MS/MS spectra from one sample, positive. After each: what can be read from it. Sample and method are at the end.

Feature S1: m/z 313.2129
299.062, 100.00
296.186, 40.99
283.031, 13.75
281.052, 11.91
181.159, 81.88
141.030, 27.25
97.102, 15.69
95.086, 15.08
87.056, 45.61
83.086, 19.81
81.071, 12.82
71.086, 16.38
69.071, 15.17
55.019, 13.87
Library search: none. Formula: undetermined. Precursor loses NH3 to 296.186. Small ions: 141.030 C5H5N2O3+, 97.102 C7H13+, 95.086 C7H11+, 87.056 C3H7N2O+, 83.086 C6H11+, 81.071 C6H9+. tR 861 s.

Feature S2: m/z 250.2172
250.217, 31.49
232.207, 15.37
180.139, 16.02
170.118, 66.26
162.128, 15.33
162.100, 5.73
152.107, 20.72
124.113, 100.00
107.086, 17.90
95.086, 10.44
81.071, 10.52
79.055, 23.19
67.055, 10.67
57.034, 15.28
Tentative composition C16H28NO+. Estimated probability 0.53. tR 882 s.
Peak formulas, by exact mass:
- 57.034 C3H5O+ (C13H23N lost)
- 67.055 C5H7+ (C11H21NO lost)
- 79.055 C6H7+ (C10H21NO lost)
- 81.071 C6H9+ (C10H19NO lost)
- 95.086 C7H11+ (C9H17NO lost)
- 107.086 C8H11+ (C8H17NO lost)
- 124.113 C8H14N+ (C8H14O lost)
- 152.107 C9H14NO+ (C7H14 lost)
- 162.128 C11H16N+ (C5H12O lost)
- 180.139 C11H18NO+ (C5H10 lost)
- 232.207 C16H26N+ (H2O lost)
- 250.217 C16H28NO+ (precursor)

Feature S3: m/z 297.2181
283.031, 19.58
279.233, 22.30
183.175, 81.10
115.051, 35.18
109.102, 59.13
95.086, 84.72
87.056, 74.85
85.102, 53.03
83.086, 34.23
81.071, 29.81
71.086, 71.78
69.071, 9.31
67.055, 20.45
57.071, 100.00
Likely formula C16H28N2O3 ([M+H]+, ion C16H29N2O3+). Class: Carboxylic acids and derivatives. Estimated probability 0.74. tR 883 s.
Peak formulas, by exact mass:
- 57.071 C4H9+
- 67.055 C5H7+
- 69.071 C5H9+
- 71.086 C5H11+
- 81.071 C6H9+
- 83.086 C6H11+
- 85.102 C6H13+
- 87.056 C3H7N2O+
- 95.086 C7H11+
- 109.102 C8H13+ (C8H16N2O3 lost)
- 115.051 C4H7N2O2+ (C12H22O lost)
- 183.175 C12H23O+ (C4H6N2O2 lost)
Candidates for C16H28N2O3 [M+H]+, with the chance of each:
- 0.17 4-dodecanoylpiperazine-2,6-dione, CCCCCCCCCCCC(=O)N1CC(=O)NC(=O)C1
- 0.08 CCCCCCCCCCCC(=O)NC1CC(=O)NC1=O (in silico)
- 0.75 other

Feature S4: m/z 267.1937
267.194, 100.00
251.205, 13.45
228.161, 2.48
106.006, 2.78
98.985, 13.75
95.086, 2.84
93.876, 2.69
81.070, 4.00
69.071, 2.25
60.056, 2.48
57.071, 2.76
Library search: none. Formula: undetermined. tR 900 s.

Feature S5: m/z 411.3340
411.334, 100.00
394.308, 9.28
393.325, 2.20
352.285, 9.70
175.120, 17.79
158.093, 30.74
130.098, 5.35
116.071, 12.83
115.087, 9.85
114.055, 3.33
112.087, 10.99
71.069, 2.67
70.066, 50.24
A weak lead: FA 16:1 amide of arginine, C22H42N4O3, [M+H]+. Estimated probability 0.66. tR 915 s.
Peak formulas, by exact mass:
- 70.066 C4H8N+
- 112.087 C5H10N3+
- 114.055 C5H8NO2+
- 115.087 C5H11N2O+
- 116.071 C5H10NO2+
- 130.098 C5H12N3O+
- 158.093 C6H12N3O2+
- 175.120 C6H15N4O2+
- 352.285 C21H38NO3+ (CH5N3 lost)
- 393.325 C22H41N4O2+ (H2O lost)
- 394.308 C22H40N3O3+ (NH3 lost)
- 411.334 C22H43N4O3+ (precursor)

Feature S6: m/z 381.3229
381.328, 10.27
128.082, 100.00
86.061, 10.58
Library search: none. Candidate ion formulas, none certain: C21H41N4O2+ (score 0.29, explains 60%). Small ions: 128.082 C5H10N3O+, 86.061 C4H8NO+. tR 935 s.

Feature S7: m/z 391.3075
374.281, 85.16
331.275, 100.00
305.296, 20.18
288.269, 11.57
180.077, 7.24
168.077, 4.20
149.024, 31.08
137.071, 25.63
Tentative composition C22H39N4O2+. Estimated probability 0.80. tR 970 s.
Peak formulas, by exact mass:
- 137.071 C7H9N2O+
- 168.077 C7H10N3O2+
- 180.077 C8H10N3O2+
- 288.269 C20H34N+ (C2H5N3O2 lost)
- 305.296 C20H37N2+ (C2H2N2O2 lost)
- 331.275 C21H35N2O+ (CH4N2O lost)
- 374.281 C22H36N3O2+ (NH3 lost)

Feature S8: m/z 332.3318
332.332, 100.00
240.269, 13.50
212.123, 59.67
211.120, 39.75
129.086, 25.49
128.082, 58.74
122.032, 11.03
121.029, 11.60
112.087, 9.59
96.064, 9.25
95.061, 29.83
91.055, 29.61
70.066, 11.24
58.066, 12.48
The ion is C23H42N+. A better scan would help confirm this. tR 1276 s.

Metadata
Sample origin: Pseudomonas fluorescens
Instrument: Q Exactive
Preparation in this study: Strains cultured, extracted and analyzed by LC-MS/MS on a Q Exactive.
Strain: FW300-N2E3
Dataset: Tiny Earth JGI strains Batch 1
